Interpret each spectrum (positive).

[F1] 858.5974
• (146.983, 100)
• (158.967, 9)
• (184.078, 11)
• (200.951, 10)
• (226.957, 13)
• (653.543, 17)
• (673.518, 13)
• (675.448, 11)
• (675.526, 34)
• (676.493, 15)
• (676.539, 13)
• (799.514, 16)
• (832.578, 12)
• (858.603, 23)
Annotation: Tentative composition C48H86NNaO8P+. Likely class: Glycerophospholipids. Confidence 0.59. tR 622 s.

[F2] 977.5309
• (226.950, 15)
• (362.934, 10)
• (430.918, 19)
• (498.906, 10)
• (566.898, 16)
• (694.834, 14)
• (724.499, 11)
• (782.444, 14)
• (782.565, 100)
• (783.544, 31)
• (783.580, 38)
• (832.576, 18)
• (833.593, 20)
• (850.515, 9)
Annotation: Tentative composition C47H81N2O19+. Another ion of the same compound would help confirm this. Confidence 0.60. tR 623 s.

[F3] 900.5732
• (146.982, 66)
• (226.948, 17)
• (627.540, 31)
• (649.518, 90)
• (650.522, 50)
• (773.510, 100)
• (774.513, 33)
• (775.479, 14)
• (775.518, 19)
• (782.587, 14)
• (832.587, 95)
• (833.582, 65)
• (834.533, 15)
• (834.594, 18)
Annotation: Tentative composition C49H84NNaO10P+. Another ion of the same compound would help confirm this. Confidence 0.68. tR 624 s.

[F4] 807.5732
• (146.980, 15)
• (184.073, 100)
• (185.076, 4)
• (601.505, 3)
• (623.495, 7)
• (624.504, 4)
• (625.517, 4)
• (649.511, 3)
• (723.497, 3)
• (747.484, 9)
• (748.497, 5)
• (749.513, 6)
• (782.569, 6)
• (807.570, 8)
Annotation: Probably PC 38:6, C46H80NO8P, as [M+H]+. The selected precursor is its M+1 isotope peak. Confidence 0.85. tR 603 s.

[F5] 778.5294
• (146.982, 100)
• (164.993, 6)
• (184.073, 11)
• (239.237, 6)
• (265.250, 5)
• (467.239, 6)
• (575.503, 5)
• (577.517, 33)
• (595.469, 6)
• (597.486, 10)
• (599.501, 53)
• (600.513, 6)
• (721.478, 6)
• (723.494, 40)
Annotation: Tentative composition C42H78NNaO8P+. Confidence 0.64. tR 590 s.

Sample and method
Source given for the study: animalia
MS platform: maXis
Preparation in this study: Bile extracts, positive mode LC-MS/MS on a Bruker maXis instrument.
Method: positive mode LC-MS/MS, maXis
Material: bile
Dataset: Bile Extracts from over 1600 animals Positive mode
Keywords: Bile Acids, Animals, Bile Salts
